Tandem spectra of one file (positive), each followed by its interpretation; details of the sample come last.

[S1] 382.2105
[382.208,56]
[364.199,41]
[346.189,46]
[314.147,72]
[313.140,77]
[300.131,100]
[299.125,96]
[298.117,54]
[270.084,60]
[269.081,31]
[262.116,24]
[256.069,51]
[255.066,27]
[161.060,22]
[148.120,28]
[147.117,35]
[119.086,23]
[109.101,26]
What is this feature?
Precursor loses H2O to 364.199, 2 H2O to 346.189. Fragments with one fitting formula: 147.117 C11H15+, 119.086 C9H11+, 109.101 C8H13+. Retention time: 13.1 min.

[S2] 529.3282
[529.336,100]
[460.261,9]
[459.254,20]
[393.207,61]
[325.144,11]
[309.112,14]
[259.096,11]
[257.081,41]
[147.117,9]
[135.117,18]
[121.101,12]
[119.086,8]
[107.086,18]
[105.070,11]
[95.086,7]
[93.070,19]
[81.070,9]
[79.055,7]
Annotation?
Fragments with one fitting formula: 147.117 C11H15+, 135.117 C10H15+, 121.101 C9H13+, 119.086 C9H11+, 107.086 C8H11+, 105.070 C8H9+, 95.086 C7H11+, 93.070 C7H9+, 81.070 C6H9+, 79.055 C6H7+. Retention time: 12.4 min.

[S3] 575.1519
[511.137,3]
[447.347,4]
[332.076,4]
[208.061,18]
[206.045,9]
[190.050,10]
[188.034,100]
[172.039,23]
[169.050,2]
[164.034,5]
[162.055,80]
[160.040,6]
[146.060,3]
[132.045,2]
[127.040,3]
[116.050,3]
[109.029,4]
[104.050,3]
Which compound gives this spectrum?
Candidate ion formulas, none certain: C26H27N2O13+, score 0.16. Retention time: 8.4 min.

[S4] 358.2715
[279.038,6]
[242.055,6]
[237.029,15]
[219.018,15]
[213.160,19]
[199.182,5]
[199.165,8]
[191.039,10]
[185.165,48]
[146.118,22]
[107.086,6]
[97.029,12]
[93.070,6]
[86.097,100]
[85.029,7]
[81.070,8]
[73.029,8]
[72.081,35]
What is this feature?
C18H36N3O4+; most likely C18H35N3O4 as [M+H]+. No structure assigned. This scan alone may not settle the call. Confidence 0.79. Retention time: 8.5 min.
Fragment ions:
- m/z 213.160 C11H21N2O2+ (loss of C7H15NO2)
- m/z 199.182 C11H23N2O+ (loss of C7H13NO3)
- m/z 185.165 C10H21N2O+ (loss of C8H15NO3)
- m/z 146.118 C7H16NO2+
- m/z 107.086 C8H11+
- m/z 97.029 C5H5O2+
- m/z 93.070 C7H9+
- m/z 86.097 C5H12N+
- m/z 85.029 C4H5O2+
- m/z 81.070 C6H9+
- m/z 73.029 C3H5O2+
- m/z 72.081 C4H10N+
Structure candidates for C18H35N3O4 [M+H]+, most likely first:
- Leu-leu-leu, CC(C)CC(N)C(=O)NC(CC(C)C)C(=O)NC(CC(C)C)C(=O)O 10%
- Ile-Ile-Ile, CCC(C)C(N)C(=O)NC(C(=O)NC(C(=O)O)C(C)CC)C(C)CC 3%
- none of these 87%

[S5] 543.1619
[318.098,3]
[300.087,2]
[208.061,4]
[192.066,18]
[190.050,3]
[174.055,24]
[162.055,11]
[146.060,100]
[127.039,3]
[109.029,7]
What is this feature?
Ion formula probably C29H28NaO9+. Another ion of the same compound would help confirm this. Some main peaks are unassigned, so the spectrum may be mixed. Retention time: 8.8 min.

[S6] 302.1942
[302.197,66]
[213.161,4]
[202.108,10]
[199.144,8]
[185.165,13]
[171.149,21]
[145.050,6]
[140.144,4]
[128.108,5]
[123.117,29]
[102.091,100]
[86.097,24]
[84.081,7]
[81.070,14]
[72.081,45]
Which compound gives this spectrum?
Ion formula probably C15H28NO5+. Confidence 0.74. Retention time: 7.6 min.
Fragment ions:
- m/z 302.197 precursor
- m/z 202.108 C9H16NO4+ (loss of C6H12O)
- m/z 145.050 C6H9O4+ (loss of C9H19NO)
- m/z 128.108 C7H14NO+ (loss of C8H14O4)
- m/z 123.117 C9H15+ (loss of C6H13NO5)
- m/z 102.091 C5H12NO+
- m/z 86.097 C5H12N+
- m/z 84.081 C5H10N+
- m/z 81.070 C6H9+
- m/z 72.081 C4H10N+
Structure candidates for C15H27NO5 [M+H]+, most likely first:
- CC1(C)CC(OC(=O)CCC(=O)O)CC(C)(C)N1CCO 9%
- CCON1C(C)(C)CC(OC(=O)CCC(=O)O)CC1(C)C 5%
- none of these 86%

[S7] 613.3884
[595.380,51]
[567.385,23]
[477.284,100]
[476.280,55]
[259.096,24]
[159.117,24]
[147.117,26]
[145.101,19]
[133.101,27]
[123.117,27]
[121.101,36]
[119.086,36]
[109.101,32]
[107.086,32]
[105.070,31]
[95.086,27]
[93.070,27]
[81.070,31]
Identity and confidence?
Ion formula probably C40H53O5+. Confidence 0.70. Retention time: 12.8 min.
Fragment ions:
- m/z 595.380 C40H51O4+ (loss of H2O)
- m/z 567.385 C39H51O3+ (loss of CH2O2)
- m/z 259.096 C15H15O4+
- m/z 159.117 C12H15+
- m/z 147.117 C11H15+
- m/z 145.101 C11H13+
- m/z 133.101 C10H13+
- m/z 123.117 C9H15+
- m/z 121.101 C9H13+
- m/z 119.086 C9H11+
- m/z 109.101 C8H13+
- m/z 107.086 C8H11+
- m/z 105.070 C8H9+
- m/z 95.086 C7H11+
- m/z 93.070 C7H9+
- m/z 81.070 C6H9+

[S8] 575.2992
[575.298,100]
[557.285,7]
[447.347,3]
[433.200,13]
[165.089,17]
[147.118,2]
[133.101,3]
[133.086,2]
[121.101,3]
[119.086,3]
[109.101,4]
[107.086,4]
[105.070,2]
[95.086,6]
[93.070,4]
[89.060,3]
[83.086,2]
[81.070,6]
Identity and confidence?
Fragments with one fitting formula: 147.118 C11H15+, 133.101 C10H13+, 133.086 C6H13O3+, 121.101 C9H13+, 119.086 C9H11+, 109.101 C8H13+, 107.086 C8H11+, 105.070 C8H9+, 95.086 C7H11+, 93.070 C7H9+, 89.060 C4H9O2+, 83.086 C6H11+, 81.070 C6H9+. Commonly read as 89.060 (polyethylene glycol unit), though other structures fit. Retention time: 13.4 min.

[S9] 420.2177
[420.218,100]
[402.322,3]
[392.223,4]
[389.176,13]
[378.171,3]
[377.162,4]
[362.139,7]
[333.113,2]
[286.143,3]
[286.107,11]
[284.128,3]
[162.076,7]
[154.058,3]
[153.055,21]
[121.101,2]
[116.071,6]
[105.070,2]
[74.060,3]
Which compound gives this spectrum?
Candidate ion formulas, none certain: C26H30NO4+, score 0.80. The first would be C26H29NO4 as [M+H]+. If C26H30NO4+: peaks explained: 392.223 C25H30NO3+, 389.176 C25H25O4+, 378.171 C23H24NO4+, 362.139 C22H20NO4+, 333.113 C21H17O4+, 286.143 C17H20NO3+, 286.107 C16H16NO4+, 284.128 C17H18NO3+, 162.076 C6H12NO4+, 153.055 C8H9O3+, 121.101 C9H13+, 116.071 C5H10NO2+, 105.070 C8H9+, 74.060 C3H8NO+. Precursor loses CO to 392.223, CH5N to 389.176, C3H6 to 378.171. Retention time: 11.5 min.

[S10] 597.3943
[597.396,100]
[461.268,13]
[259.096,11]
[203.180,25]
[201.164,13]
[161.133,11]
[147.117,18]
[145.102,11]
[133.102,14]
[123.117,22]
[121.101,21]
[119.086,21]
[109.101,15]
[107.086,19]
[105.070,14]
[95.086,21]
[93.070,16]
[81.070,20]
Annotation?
Ion formula probably C40H53O4+. Confidence 0.78. Retention time: 11.2 min.
Fragment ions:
- m/z 597.396 precursor
- m/z 461.268 C30H37O4+ (loss of C10H16)
- m/z 259.096 C15H15O4+
- m/z 203.180 C15H23+
- m/z 201.164 C15H21+
- m/z 161.133 C12H17+
- m/z 147.117 C11H15+
- m/z 145.102 C11H13+
- m/z 133.102 C10H13+
- m/z 123.117 C9H15+
- m/z 121.101 C9H13+
- m/z 119.086 C9H11+
- m/z 109.101 C8H13+
- m/z 107.086 C8H11+
- m/z 105.070 C8H9+
- m/z 95.086 C7H11+
- m/z 93.070 C7H9+
- m/z 81.070 C6H9+

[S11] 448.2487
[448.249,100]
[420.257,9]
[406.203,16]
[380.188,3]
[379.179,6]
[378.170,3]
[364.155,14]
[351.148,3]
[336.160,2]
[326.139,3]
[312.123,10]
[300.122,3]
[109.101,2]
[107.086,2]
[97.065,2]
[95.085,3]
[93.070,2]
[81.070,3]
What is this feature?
Candidate ion formulas, none certain: C28H34NO4+, score 0.84. The first would be C28H33NO4 as [M+H]+. If C28H34NO4+: peaks explained: 406.203 C25H28NO4+, 380.188 C23H26NO4+, 378.170 C23H24NO4+, 364.155 C22H22NO4+, 336.160 C21H22NO3+, 326.139 C19H20NO4+, 312.123 C18H18NO4+, 300.122 C17H18NO4+, 109.101 C8H13+, 107.086 C8H11+, 97.065 C6H9O+, 95.085 C7H11+, 93.070 C7H9+, 81.070 C6H9+. Precursor loses C3H6 to 406.203, C5H8 to 380.188. Retention time: 13.4 min.

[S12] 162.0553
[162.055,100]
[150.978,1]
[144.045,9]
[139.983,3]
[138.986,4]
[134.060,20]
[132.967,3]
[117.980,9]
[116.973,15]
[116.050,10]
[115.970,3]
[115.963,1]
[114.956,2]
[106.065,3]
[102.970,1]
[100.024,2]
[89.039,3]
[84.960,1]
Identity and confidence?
Ion formula probably C9H8NO2+. The call may need more than this one scan. Confidence 0.79. Retention time: 5.5 min.
Fragment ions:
- m/z 162.055 precursor
- m/z 144.045 C9H6NO+ (loss of H2O)
- m/z 134.060 C8H8NO+ (loss of CO)
- m/z 116.050 C8H6N+ (loss of CH2O2)
- m/z 106.065 C7H8N+ (loss of C2O2)
- m/z 89.039 C7H5+ (loss of C2H3NO2)
Structure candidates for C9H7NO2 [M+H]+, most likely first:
- Quinoline-4,8-diol, Oc1ccnc2c(O)cccc12 4%
- quinoline-2,6-diol, Oc1ccc2nc(O)ccc2c1 3%
- 1,5-isoquinolinediol, O=c1[nH]ccc2c(O)cccc12 3%
- 4,6-Dihydroxyquinoline, O=c1cc[nH]c2ccc(O)cc12 3%
- none of these 87%

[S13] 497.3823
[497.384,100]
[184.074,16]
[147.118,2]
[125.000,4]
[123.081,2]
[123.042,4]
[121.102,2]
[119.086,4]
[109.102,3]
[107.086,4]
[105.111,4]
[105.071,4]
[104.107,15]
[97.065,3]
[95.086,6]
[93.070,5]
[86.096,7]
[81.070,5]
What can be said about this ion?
Fragments with one fitting formula: 147.118 C11H15+, 123.081 C8H11O+, 121.102 C9H13+, 119.086 C9H11+, 109.102 C8H13+, 107.086 C8H11+, 105.071 C8H9+, 104.107 C5H14NO+, 97.065 C6H9O+, 95.086 C7H11+, 93.070 C7H9+, 86.096 C5H12N+, 81.070 C6H9+. Commonly read as 104.107 (choline), though other structures fit. Retention time: 12.8 min.

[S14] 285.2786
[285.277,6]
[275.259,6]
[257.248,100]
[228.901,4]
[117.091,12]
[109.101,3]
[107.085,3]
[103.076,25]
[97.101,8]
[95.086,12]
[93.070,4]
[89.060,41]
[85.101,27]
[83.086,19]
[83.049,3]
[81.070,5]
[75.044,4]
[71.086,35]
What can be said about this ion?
[M+H]+ of C18H36O2; probably ethyl hexadecanoate, CCCCCCCCCCCCCCCC(=O)OCC or a near isomer. Confidence 0.72. Retention time: 0.6 min.
Fragment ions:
- m/z 285.277 precursor
- m/z 257.248 C16H33O2+ (loss of C2H4)
- m/z 117.091 C6H13O2+ (loss of C12H24)
- m/z 103.076 C5H11O2+ (loss of C13H26)
- m/z 97.101 C7H13+ (loss of C11H24O2)
- m/z 95.086 C7H11+ (loss of C11H26O2)
- m/z 85.101 C6H13+
- m/z 83.086 C6H11+
- m/z 81.070 C6H9+
- m/z 71.086 C5H11+
Structure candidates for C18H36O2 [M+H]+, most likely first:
- ethyl hexadecanoate, CCCCCCCCCCCCCCCC(=O)OCC 72%
- none of these 28%

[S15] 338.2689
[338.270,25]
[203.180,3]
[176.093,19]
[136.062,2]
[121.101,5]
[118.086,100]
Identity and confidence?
Probably FA 15:2 amide of valine, C20H35NO3, as [M+H]+. Confidence 0.72. Retention time: 9.0 min.
Fragment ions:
- m/z 338.270 precursor
- m/z 121.101 C9H13+
- m/z 118.086 C5H12NO2+

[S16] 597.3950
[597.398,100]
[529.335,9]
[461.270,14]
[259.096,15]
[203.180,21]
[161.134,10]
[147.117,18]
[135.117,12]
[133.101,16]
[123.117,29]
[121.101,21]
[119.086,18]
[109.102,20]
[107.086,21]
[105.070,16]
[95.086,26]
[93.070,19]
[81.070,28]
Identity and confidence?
Ion formula probably C40H53O4+. Confidence 0.78. Retention time: 11.8 min.
Fragment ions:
- m/z 597.398 precursor
- m/z 529.335 C35H45O4+ (loss of C5H8)
- m/z 461.270 C30H37O4+ (loss of C10H16)
- m/z 259.096 C15H15O4+
- m/z 203.180 C15H23+
- m/z 161.134 C12H17+
- m/z 147.117 C11H15+
- m/z 135.117 C10H15+
- m/z 133.101 C10H13+
- m/z 123.117 C9H15+
- m/z 121.101 C9H13+
- m/z 119.086 C9H11+
- m/z 109.102 C8H13+
- m/z 107.086 C8H11+
- m/z 105.070 C8H9+
- m/z 95.086 C7H11+
- m/z 93.070 C7H9+
- m/z 81.070 C6H9+

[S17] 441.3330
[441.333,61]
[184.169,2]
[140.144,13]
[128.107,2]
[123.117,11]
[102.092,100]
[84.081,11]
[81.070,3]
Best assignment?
C24H45N2O5+; most likely C24H44N2O5 as [M+H]+. No structure assigned. Class: Piperidines. Confidence 0.90. Retention time: 7.5 min.
Fragment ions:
- m/z 441.333 precursor
- m/z 140.144 C9H18N+
- m/z 123.117 C9H15+
- m/z 102.092 C5H12NO+
- m/z 84.081 C5H10N+
Structure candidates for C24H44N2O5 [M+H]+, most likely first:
- CC1(C)CC(OC(=O)CCC(=O)OC2CC(C)(C)N(CCO)C(C)(C)C2)CC(C)(C)N1 (in silico) 16%
- none of these 84%

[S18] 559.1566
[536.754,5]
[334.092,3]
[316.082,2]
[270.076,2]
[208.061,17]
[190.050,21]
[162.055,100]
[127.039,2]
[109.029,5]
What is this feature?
Candidate ion formulas, none certain: C26H27N2O12+, score 0.25; C18H33N4O12P2+, score 0.18. Retention time: 8.6 min.

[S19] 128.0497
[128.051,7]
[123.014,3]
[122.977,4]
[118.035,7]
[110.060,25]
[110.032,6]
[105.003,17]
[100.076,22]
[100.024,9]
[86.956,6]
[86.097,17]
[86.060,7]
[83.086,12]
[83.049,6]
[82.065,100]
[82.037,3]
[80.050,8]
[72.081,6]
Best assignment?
Unknown. Retention time: 8.7 min.

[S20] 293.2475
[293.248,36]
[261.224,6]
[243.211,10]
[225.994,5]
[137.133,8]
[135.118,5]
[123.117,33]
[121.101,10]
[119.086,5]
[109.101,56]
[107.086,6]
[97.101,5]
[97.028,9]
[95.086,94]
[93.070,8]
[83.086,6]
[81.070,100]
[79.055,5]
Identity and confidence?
Probably FA 18:3 methyl ester, C19H32O2, as [M+H]+. Confidence 0.72. Retention time: 6.0 min.
Fragment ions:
- m/z 293.248 precursor
- m/z 243.211 C18H27+ (loss of CH6O2)
- m/z 137.133 C10H17+ (loss of C9H16O2)
- m/z 135.118 C10H15+ (loss of C9H18O2)
- m/z 123.117 C9H15+ (loss of C10H18O2)
- m/z 121.101 C9H13+ (loss of C10H20O2)
- m/z 119.086 C9H11+ (loss of C10H22O2)
- m/z 109.101 C8H13+ (loss of C11H20O2)
- m/z 107.086 C8H11+ (loss of C11H22O2)
- m/z 97.101 C7H13+ (loss of C12H20O2)
- m/z 97.028 C5H5O2+ (loss of C14H28)
- m/z 95.086 C7H11+ (loss of C12H22O2)
- m/z 93.070 C7H9+
- m/z 83.086 C6H11+
- m/z 81.070 C6H9+
- m/z 79.055 C6H7+

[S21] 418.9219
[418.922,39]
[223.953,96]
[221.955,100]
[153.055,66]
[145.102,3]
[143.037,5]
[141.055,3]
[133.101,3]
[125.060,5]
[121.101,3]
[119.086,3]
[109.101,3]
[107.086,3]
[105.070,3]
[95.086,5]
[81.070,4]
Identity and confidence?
Likely inorganic or metal-containing ion. Confidence 0.80. Retention time: 11.9 min.

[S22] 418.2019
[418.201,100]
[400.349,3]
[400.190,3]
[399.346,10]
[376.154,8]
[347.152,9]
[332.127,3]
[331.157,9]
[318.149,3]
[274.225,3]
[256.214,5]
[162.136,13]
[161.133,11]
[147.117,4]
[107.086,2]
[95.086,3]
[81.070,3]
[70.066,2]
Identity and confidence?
Precursor loses C3H6 to 376.154. Fragments with one fitting formula: 161.133 C12H17+, 147.117 C11H15+, 107.086 C8H11+, 95.086 C7H11+, 81.070 C6H9+, 70.066 C4H8N+. Commonly read as 70.066 (proline immonium), though other structures fit. Retention time: 9.3 min.

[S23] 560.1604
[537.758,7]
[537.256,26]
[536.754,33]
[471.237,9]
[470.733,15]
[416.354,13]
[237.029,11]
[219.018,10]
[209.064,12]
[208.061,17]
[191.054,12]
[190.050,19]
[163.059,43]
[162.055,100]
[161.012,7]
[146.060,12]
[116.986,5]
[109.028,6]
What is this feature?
Unknown. Retention time: 8.6 min.

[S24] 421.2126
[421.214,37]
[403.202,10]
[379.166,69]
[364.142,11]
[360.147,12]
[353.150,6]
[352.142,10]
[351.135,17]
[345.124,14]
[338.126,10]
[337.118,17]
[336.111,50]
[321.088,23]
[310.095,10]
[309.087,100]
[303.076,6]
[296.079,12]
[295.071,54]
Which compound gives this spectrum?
Ion formula probably C25H29N2O4+. Confidence 0.53. Retention time: 10.2 min.
Fragment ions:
- m/z 421.214 precursor
- m/z 403.202 C25H27N2O3+ (loss of H2O)
- m/z 379.166 C22H23N2O4+ (loss of C3H6)
- m/z 364.142 C21H20N2O4+•
- m/z 360.147 C22H20N2O3+•
- m/z 353.150 C20H21N2O4+ (loss of C5H8)
- m/z 352.142 C20H20N2O4+•
- m/z 351.135 C20H19N2O4+ (loss of C5H10)
- m/z 338.126 C19H18N2O4+•
- m/z 337.118 C19H17N2O4+ (loss of C6H12)
- m/z 336.111 C19H16N2O4+•
- m/z 321.088 C18H13N2O4+ (loss of C7H16)
- m/z 309.087 C17H13N2O4+ (loss of C8H16)
- m/z 296.079 C16H12N2O4+•
- m/z 295.071 C16H11N2O4+ (loss of C9H18)

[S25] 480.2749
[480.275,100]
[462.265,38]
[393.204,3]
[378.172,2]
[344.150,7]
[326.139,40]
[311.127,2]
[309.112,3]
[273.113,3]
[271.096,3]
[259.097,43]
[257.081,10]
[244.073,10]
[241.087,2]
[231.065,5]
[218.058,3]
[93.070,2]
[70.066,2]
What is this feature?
Ion formula probably C29H38NO5+. This scan alone may not settle the call. Confidence 0.76. Retention time: 9.8 min.
Fragment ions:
- m/z 480.275 precursor
- m/z 462.265 C29H36NO4+ (loss of H2O)
- m/z 378.172 C23H24NO4+ (loss of C6H14O)
- m/z 344.150 C19H22NO5+ (loss of C10H16)
- m/z 326.139 C19H20NO4+ (loss of C10H18O)
- m/z 311.127 C19H19O4+ (loss of C10H19NO)
- m/z 309.112 C19H17O4+ (loss of C10H21NO)
- m/z 273.113 C16H17O4+
- m/z 271.096 C16H15O4+
- m/z 259.097 C15H15O4+
- m/z 257.081 C15H13O4+
- m/z 244.073 C14H12O4+•
- m/z 241.087 C15H13O3+
- m/z 231.065 C13H11O4+
- m/z 93.070 C7H9+
- m/z 70.066 C4H8N+

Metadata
Source: Solanum lycopersicum
Acquired on: Q Exactive
Extract: moist swab (50% ethanol)
Method: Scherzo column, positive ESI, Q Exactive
Material: Surface
Study: Tomato Endophyte Positive Mode
